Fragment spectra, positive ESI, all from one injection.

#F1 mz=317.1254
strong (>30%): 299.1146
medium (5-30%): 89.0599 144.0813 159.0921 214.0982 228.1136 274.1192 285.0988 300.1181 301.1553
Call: Likely formula C15H16N4O4 ([M+H]+, ion C15H17N4O4+). A better scan would help confirm this. Estimated probability 0.74. Observed at 2.8 min.
Peak assignments: 299.1146: C15H15N4O3+ loss of H2O | 285.0988: C14H13N4O3+ loss of CH4O | 274.1192: C14H16N3O3+ loss of HNCO | 228.1136: C13H14N3O+ loss of C2H3NO3 | 214.0982: C12H12N3O+ loss of C3H5NO3 | 159.0921: C10H11N2+ loss of C5H6N2O4 | 144.0813: C10H10N+ loss of C5H7N3O4

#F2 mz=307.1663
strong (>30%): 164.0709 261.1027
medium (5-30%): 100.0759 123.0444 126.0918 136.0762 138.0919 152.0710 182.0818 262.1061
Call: Composition C16H23N2O4+; not identified further. A better scan would help confirm this. Estimated probability 0.95. Observed at 2.9 min.
Peak assignments: 182.0818: C9H12NO3+ loss of C7H11NO | 164.0709: C9H10NO2+ loss of C7H13NO2 | 152.0710: C8H10NO2+ loss of C8H13NO2 | 138.0919: C8H12NO+ loss of C8H11NO3 | 136.0762: C8H10NO+ loss of C8H13NO3 | 126.0918: C7H12NO+ loss of C9H11NO3 | 123.0444: C7H7O2+ loss of C9H16N2O2 | 100.0759: C5H10NO+

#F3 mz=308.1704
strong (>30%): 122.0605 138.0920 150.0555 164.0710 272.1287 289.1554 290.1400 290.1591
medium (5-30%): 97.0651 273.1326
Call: Precursor loses H2O + NH3 to 273.1326. Low-mass fragments fit 138.0920 C8H12NO+, 97.0651 C6H9O+. Observed at 3.2 min.

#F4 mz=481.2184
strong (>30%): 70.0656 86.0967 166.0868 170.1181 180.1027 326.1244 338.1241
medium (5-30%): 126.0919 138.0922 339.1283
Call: Low-mass fragments fit 170.1181 C9H16NO2+, 166.0868 C9H12NO2+, 138.0922 C8H12NO+, 126.0919 C7H12NO+, 86.0967 C5H12N+, 70.0656 C4H8N+. Formula candidates: C23H33N2O9+ 0.27. Observed at 3.2 min.

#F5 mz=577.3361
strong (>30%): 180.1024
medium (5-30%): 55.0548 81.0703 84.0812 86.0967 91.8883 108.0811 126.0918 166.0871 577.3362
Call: Low-mass fragments fit 166.0871 C9H12NO2+, 126.0918 C7H12NO+, 108.0811 C7H10N+, 86.0967 C5H12N+, 84.0812 C5H10N+, 81.0703 C6H9+, 55.0548 C4H7+. Observed at 3.6 min.

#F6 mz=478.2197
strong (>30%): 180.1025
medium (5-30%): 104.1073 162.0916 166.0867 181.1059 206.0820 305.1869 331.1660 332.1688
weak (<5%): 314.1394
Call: Tentative composition C23H32N3O8+. This spectrum alone may not be enough to confirm it. Estimated probability 0.58. Observed at 3.6 min.
Peak assignments: 331.1660: C18H23N2O4+ loss of C5H9NO4 | 314.1394: C18H20NO4+ loss of C5H12N2O4 | 305.1869: C17H25N2O3+ loss of C6H7NO5 | 206.0820: C11H12NO3+ | 180.1025: C10H14NO2+ | 166.0867: C9H12NO2+ | 162.0916: C10H12NO+ | 104.1073: C5H14NO+

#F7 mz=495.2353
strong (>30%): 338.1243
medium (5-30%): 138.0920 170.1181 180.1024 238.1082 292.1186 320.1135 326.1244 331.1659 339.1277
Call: Tentative composition C24H35N2O9+. Estimated probability 0.63. Observed at 3.7 min.
Peak assignments: 338.1243: C16H20NO7+ loss of C8H15NO2 | 331.1659: C18H23N2O4+ loss of C6H12O5 | 326.1244: C15H20NO7+ loss of C9H15NO2 | 320.1135: C16H18NO6+ loss of C8H17NO3 | 292.1186: C15H18NO5+ | 238.1082: C12H16NO4+ | 180.1024: C10H14NO2+ | 170.1181: C9H16NO2+ | 138.0920: C8H12NO+

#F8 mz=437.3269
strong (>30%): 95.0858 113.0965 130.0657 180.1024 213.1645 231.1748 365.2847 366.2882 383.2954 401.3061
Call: Likely formula C26H44O5 ([M+H]+, ion C26H45O5+). Estimated probability 0.77. Observed at 3.9 min.
Peak assignments: 401.3061: C26H41O3+ loss of 2 H2O | 383.2954: C26H39O2+ loss of 3 H2O | 365.2847: C26H37O+ loss of H8O4 | 231.1748: C16H23O+ | 213.1645: C16H21+ | 113.0965: C7H13O+ | 95.0858: C7H11+

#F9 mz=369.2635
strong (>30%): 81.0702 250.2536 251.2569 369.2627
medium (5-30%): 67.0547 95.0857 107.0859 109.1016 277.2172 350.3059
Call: Tentative composition C21H37O5+. Estimated probability 0.66. Observed at 4.5 min.
Peak assignments: 369.2627: C21H37O5+ (precursor) | 277.2172: C18H29O2+ loss of C3H8O3 | 109.1016: C8H13+ | 107.0859: C8H11+ | 95.0857: C7H11+ | 81.0702: C6H9+ | 67.0547: C5H7+

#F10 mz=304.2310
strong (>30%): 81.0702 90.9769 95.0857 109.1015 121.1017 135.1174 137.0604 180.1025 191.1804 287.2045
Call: Precursor loses NH3 to 287.2045. Low-mass fragments fit 95.0857 C7H11+, 81.0702 C6H9+. Observed at 4.7 min.

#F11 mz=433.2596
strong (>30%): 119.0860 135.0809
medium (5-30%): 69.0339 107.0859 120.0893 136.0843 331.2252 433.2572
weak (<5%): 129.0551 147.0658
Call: Tentative composition C25H37O6+. This spectrum alone may not be enough to confirm it. Estimated probability 0.55. Observed at 4.8 min.
Peak assignments: 433.2572: C25H37O6+ (precursor) | 135.0809: C9H11O+ | 119.0860: C9H11+ | 107.0859: C8H11+ | 69.0339: C4H5O+
Structure candidates for C25H36O6 [M+H]+, most likely first: Oleandrigenin, CC(=O)OC1CC2(O)C3CCC4CC(O)CCC4(C)C3CCC2(C)C1C1=CC(=O)OC1, p=14% | other, p=86%

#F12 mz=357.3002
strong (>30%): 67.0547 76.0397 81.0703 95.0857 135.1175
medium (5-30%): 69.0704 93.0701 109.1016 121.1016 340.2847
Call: Composition C21H41O4+; not identified further. Estimated probability 1.00. Observed at 5.2 min.
Peak assignments: 135.1175: C10H15+ | 121.1016: C9H13+ | 109.1016: C8H13+ | 95.0857: C7H11+ | 93.0701: C7H9+ | 81.0703: C6H9+ | 69.0704: C5H9+ | 67.0547: C5H7+

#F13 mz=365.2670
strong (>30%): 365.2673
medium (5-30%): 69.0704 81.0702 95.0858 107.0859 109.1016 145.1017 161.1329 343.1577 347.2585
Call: Tentative composition C20H38NaO4+. Estimated probability 0.54. Observed at 5.5 min.
Peak assignments: 365.2673: C20H38NaO4+ (precursor) | 161.1329: C12H17+ | 145.1017: C11H13+ | 109.1016: C8H13+ | 107.0859: C8H11+ | 95.0858: C7H11+ | 81.0702: C6H9+ | 69.0704: C5H9+

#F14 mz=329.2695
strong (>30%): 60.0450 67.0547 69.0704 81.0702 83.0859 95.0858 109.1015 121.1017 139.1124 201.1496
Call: Likely formula C19H36O4 ([M+H]+, ion C19H37O4+). Estimated probability 0.84. Observed at 5.8 min.
Peak assignments: 201.1496: C11H21O3+ loss of C8H16O | 139.1124: C9H15O+ loss of C10H22O3 | 121.1017: C9H13+ | 109.1015: C8H13+ | 95.0858: C7H11+ | 83.0859: C6H11+ | 81.0702: C6H9+ | 69.0704: C5H9+ | 67.0547: C5H7+

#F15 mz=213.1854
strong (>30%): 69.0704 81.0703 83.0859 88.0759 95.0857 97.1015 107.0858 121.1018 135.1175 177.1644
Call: Likely formula C13H24O2 ([M+H]+, ion C13H25O2+). Estimated probability 0.87. Observed at 5.9 min.
Peak assignments: 177.1644: C13H21+ loss of 2 H2O | 135.1175: C10H15+ loss of C3H10O2 | 107.0858: C8H11+ loss of C5H14O2 | 97.1015: C7H13+ loss of C6H12O2 | 95.0857: C7H11+ loss of C6H14O2 | 83.0859: C6H11+ loss of C7H14O2 | 81.0703: C6H9+ loss of C7H16O2 | 69.0704: C5H9+ loss of C8H16O2

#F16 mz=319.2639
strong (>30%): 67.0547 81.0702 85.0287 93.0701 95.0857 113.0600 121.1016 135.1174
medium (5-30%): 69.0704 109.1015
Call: [M+H]+ of C21H34O2; a weak lead is 1-Hydroxy-2,5,12,15-heneicosatetraen-4-one, CCCCCC=CCC=CCCCCCC=CC(=O)C=CCO or something close to it. Estimated probability 0.52. Observed at 6.4 min.
Peak assignments: 135.1174: C10H15+ loss of C11H20O2 | 121.1016: C9H13+ loss of C12H22O2 | 113.0600: C6H9O2+ | 109.1015: C8H13+ | 95.0857: C7H11+ | 93.0701: C7H9+ | 85.0287: C4H5O2+ | 81.0702: C6H9+ | 69.0704: C5H9+ | 67.0547: C5H7+
Structure candidates for C21H34O2 [M+H]+, most likely first: 1-Hydroxy-2,5,12,15-heneicosatetraen-4-one, CCCCCC=CCC=CCCCCCC=CC(=O)C=CCO, p=52% | other, p=48%

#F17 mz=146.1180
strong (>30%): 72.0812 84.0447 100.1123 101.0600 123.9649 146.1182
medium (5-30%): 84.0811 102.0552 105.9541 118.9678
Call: Composition C7H16NO2+; not identified further. Estimated probability 0.97. Observed at 9.2 min.
Peak assignments: 146.1182: C7H16NO2+ (precursor) | 102.0552: C4H8NO2+ loss of C3H8 | 101.0600: C5H9O2+ loss of C2H7N | 100.1123: C6H14N+ loss of CH2O2 | 84.0811: C5H10N+ loss of C2H6O2 | 84.0447: C4H6NO+ loss of C3H10O | 72.0812: C4H10N+ loss of C3H6O2

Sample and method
Source: Homo sapiens
MS platform: Q Exactive
Study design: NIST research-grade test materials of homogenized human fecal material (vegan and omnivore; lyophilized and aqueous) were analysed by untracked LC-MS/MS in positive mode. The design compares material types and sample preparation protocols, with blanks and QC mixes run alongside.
Sample metadata: extract: methanol-water (1:1); method: Q Exactive, C18 reverse phase, positive mode; material form: lyophilized; treatment: omnivore diet; material: feces
Data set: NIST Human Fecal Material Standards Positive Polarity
